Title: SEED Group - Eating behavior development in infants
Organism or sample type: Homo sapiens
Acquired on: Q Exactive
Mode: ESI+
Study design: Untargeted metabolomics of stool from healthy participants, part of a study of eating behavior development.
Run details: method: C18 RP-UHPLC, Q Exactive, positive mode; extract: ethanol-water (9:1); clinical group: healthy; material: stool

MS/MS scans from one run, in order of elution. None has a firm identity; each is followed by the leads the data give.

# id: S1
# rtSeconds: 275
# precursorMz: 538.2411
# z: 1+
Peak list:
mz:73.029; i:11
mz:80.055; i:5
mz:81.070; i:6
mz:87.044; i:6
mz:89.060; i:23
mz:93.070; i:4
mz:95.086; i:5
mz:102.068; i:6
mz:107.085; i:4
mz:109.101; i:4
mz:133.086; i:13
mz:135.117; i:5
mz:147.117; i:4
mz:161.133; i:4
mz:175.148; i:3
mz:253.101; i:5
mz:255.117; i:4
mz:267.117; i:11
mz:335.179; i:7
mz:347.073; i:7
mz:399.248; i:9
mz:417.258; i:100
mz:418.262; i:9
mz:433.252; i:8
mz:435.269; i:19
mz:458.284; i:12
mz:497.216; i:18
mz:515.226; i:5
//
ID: Losses from the precursor: SO3 to 458.284. Small ions: 89.060 C4H9O2+, 87.044 C4H7O2+, 81.070 C6H9+, 73.029 C3H5O2+. Formula: undetermined. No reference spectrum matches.

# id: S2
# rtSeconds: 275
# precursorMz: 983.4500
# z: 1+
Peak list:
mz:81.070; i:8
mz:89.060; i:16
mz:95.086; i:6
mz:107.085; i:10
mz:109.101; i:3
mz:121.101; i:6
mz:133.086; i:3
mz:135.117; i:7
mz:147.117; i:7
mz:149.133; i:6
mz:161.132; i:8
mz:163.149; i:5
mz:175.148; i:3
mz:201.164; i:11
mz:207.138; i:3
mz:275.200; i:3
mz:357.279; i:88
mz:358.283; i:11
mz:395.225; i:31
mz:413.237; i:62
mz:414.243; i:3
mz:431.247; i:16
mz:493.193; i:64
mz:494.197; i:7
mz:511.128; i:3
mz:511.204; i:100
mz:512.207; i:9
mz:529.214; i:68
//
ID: Small ions: 161.132 C12H17+, 149.133 C11H17+, 147.117 C11H15+, 135.117 C10H15+, 107.085 C8H11+, 95.086 C7H11+, 89.060 C4H9O2+, 81.070 C6H9+. Formula: undetermined. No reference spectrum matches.

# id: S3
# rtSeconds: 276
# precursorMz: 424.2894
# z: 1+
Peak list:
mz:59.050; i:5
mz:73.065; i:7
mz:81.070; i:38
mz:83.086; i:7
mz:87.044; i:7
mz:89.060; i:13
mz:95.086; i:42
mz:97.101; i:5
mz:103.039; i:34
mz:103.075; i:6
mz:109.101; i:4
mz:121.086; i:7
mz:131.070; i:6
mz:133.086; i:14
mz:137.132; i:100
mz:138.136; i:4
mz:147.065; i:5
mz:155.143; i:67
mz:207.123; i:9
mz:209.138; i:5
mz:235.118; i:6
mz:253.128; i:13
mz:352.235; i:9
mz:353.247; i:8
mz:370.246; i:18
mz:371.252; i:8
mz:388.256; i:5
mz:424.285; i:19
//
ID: Small ions: 137.132 C10H17+, 121.086 C5H13O3+, 103.039 C4H7O3+, 95.086 C7H11+, 89.060 C4H9O2+, 87.044 C4H7O2+, 83.086 C6H11+, 81.070 C6H9+. Ranked ion formulas (unconfirmed): C20H42NO8+ (score 0.58, explains 84%). The first would be C20H38O8 as [M+NH4]+. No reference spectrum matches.

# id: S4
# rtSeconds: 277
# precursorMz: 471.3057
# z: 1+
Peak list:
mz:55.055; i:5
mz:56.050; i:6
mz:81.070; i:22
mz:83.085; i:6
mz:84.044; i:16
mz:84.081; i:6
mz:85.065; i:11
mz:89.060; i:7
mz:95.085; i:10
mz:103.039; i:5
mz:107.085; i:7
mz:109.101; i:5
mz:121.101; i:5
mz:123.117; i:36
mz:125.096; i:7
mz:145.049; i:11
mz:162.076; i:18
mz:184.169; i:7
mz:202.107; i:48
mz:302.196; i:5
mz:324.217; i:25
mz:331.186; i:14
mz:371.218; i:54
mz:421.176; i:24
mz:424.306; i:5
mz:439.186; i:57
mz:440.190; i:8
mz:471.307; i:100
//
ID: Ion formula probably C24H43N2O7+. (p = 0.78)

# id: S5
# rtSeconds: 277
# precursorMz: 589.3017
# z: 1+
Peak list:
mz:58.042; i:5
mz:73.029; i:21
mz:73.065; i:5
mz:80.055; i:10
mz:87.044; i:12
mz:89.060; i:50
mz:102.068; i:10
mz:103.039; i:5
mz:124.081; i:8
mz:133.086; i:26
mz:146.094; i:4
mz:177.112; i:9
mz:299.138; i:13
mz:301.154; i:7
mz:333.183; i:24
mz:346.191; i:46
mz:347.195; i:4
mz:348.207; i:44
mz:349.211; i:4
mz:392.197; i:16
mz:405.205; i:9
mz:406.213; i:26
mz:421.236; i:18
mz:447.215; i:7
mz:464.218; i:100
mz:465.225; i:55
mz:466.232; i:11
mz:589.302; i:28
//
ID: C33H41N4O6+; most likely C33H40N4O6 as [M+H]+. No structure assigned. Class: Tetrapyrroles and derivatives. (p = 0.75).
Candidates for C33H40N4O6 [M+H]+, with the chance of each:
- CC=C1C(=CC2=NC(=Cc3[nH]c(CC4NC(=O)C(CC)=C4C)c(C)c3CCC(=O)O)C(CCC(=O)O)=C2C)NC(=O)C1C (in silico): 10%
- not listed: 90%

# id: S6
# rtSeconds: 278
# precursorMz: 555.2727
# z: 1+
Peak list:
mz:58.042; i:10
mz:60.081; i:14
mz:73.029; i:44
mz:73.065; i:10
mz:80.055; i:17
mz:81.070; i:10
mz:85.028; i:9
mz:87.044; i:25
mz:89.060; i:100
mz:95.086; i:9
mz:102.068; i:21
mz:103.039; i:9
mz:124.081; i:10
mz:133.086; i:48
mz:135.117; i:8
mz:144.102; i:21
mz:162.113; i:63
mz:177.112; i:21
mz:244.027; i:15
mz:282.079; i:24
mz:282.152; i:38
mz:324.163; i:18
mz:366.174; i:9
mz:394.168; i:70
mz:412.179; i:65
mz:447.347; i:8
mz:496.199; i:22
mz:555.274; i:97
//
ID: Losses from the precursor: C3H9N to 496.199. Small ions: 162.113 C7H16NO3+, 103.039 C4H7O3+, 89.060 C4H9O2+, 87.044 C4H7O2+, 81.070 C6H9+, 73.065 C4H9O+, 73.029 C3H5O2+, 60.081 C3H10N+. Ranked ion formulas (unconfirmed): C27H43N2O8S+ (score 0.16, explains 93%). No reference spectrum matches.

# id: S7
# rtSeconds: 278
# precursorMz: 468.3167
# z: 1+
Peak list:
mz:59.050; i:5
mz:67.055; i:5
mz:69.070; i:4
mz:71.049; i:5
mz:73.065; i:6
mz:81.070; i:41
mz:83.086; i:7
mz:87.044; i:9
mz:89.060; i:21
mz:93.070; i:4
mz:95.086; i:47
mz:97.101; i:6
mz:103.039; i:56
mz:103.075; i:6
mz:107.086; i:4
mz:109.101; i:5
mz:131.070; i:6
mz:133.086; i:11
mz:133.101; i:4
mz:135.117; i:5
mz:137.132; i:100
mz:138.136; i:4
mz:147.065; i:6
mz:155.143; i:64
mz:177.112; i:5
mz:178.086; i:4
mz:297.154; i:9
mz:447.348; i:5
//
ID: Ion formula probably C22H46NO9+. This ion alone may not settle the call. (p = 0.67)

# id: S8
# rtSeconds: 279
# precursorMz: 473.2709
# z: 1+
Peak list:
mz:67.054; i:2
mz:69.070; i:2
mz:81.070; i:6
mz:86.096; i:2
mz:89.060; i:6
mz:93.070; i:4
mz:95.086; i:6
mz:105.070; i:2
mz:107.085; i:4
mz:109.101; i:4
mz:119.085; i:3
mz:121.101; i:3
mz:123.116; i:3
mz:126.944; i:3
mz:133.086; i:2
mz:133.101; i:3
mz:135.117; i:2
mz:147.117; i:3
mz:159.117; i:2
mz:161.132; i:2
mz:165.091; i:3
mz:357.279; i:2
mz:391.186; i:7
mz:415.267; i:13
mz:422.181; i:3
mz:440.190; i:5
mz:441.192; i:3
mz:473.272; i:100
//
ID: Small ions: 147.117 C11H15+, 121.101 C9H13+, 109.101 C8H13+, 107.085 C8H11+, 95.086 C7H11+, 93.070 C7H9+, 89.060 C4H9O2+, 81.070 C6H9+. Formula: undetermined. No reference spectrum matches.

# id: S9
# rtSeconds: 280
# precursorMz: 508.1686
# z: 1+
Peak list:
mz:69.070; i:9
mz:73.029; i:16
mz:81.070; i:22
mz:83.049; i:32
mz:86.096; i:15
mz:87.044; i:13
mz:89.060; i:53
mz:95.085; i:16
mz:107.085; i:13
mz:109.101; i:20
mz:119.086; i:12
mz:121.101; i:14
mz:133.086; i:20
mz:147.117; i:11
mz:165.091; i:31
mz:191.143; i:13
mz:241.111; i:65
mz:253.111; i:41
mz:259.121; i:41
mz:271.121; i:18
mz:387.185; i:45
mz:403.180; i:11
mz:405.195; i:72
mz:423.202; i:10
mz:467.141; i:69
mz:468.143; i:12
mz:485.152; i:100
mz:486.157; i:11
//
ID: Small ions: 121.101 C9H13+, 109.101 C8H13+, 95.085 C7H11+, 89.060 C4H9O2+, 86.096 C5H12N+, 83.049 C5H7O+, 81.070 C6H9+, 73.029 C3H5O2+. Formula: undetermined. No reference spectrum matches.

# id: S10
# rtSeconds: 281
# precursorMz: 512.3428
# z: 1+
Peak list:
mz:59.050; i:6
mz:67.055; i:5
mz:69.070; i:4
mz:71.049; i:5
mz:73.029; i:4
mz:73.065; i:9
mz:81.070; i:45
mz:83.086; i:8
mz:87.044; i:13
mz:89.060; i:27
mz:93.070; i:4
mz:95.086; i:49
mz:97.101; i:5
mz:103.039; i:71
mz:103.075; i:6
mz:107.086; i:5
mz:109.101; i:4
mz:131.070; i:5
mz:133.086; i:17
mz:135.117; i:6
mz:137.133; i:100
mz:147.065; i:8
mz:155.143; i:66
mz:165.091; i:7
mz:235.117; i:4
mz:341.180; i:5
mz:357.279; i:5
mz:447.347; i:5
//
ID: C24H50NO10+; most likely C24H46O10 as [M+NH4]+. No structure assigned. This scan alone may not settle the call. (p = 0.84)

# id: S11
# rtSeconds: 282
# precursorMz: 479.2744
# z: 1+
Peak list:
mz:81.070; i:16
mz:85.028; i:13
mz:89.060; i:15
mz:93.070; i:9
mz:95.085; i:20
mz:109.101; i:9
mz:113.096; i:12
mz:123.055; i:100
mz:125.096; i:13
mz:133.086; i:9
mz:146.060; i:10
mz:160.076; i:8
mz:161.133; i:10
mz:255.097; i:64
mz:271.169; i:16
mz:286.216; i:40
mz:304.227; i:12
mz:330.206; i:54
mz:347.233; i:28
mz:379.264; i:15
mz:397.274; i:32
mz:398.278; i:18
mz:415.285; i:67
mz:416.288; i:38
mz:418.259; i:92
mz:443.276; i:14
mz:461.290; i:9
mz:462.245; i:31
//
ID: Losses from the precursor: C5H8O4 to 347.233. Ion formula probably C25H39N2O7+. (p = 0.76)

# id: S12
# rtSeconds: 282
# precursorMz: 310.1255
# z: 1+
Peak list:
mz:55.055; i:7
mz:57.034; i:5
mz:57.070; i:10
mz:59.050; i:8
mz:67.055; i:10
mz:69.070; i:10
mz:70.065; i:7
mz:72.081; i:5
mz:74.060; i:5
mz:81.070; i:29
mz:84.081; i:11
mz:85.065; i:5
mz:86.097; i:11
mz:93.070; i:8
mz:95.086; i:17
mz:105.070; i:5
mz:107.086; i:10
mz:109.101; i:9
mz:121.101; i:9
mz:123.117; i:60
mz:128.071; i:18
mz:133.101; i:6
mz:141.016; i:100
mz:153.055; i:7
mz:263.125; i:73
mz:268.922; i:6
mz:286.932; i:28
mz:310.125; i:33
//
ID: Small ions: 123.117 C9H15+, 107.086 C8H11+, 95.086 C7H11+, 86.097 C5H12N+, 84.081 C5H10N+, 81.070 C6H9+, 69.070 C5H9+, 57.070 C4H9+. Formula: undetermined. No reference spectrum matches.

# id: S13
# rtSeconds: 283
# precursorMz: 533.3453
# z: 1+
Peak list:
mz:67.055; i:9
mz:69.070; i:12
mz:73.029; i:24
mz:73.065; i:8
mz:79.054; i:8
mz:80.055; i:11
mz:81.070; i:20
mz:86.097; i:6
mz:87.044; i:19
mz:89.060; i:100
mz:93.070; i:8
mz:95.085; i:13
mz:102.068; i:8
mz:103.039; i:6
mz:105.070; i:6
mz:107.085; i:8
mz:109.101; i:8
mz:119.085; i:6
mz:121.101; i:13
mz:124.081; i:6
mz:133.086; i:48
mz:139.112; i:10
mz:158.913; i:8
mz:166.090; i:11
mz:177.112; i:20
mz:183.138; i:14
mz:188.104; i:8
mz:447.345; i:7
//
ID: Small ions: 121.101 C9H13+, 95.085 C7H11+, 89.060 C4H9O2+, 87.044 C4H7O2+, 81.070 C6H9+, 73.029 C3H5O2+, 69.070 C5H9+, 67.055 C5H7+. Ranked ion formulas (unconfirmed): C31H49O7+ (score 0.29, explains 88%). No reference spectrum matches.

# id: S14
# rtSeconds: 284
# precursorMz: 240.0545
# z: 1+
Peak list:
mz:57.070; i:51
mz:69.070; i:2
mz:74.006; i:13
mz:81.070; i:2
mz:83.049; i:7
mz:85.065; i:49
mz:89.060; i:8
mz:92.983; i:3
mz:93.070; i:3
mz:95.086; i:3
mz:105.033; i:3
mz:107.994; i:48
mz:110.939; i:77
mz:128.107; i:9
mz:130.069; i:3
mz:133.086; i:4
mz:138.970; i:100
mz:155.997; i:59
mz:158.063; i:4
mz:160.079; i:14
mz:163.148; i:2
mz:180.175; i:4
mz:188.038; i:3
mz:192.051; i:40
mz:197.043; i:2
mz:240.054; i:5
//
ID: Losses from the precursor: CH4S to 192.051. Small ions: 89.060 C4H9O2+, 85.065 C5H9O+, 83.049 C5H7O+, 57.070 C4H9+. Formula: undetermined. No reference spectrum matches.

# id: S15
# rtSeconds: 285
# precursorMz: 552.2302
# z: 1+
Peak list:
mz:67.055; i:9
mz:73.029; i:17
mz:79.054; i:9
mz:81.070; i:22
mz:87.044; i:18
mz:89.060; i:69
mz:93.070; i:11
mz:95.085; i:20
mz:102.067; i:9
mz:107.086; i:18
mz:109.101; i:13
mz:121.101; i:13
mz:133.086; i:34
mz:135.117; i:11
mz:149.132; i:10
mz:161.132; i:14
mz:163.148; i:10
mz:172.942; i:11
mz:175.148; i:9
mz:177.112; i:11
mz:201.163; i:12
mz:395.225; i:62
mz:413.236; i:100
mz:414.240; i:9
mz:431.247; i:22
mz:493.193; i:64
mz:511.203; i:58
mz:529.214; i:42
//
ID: Small ions: 161.132 C12H17+, 121.101 C9H13+, 107.086 C8H11+, 95.085 C7H11+, 89.060 C4H9O2+, 87.044 C4H7O2+, 81.070 C6H9+, 73.029 C3H5O2+. Formula: undetermined. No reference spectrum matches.
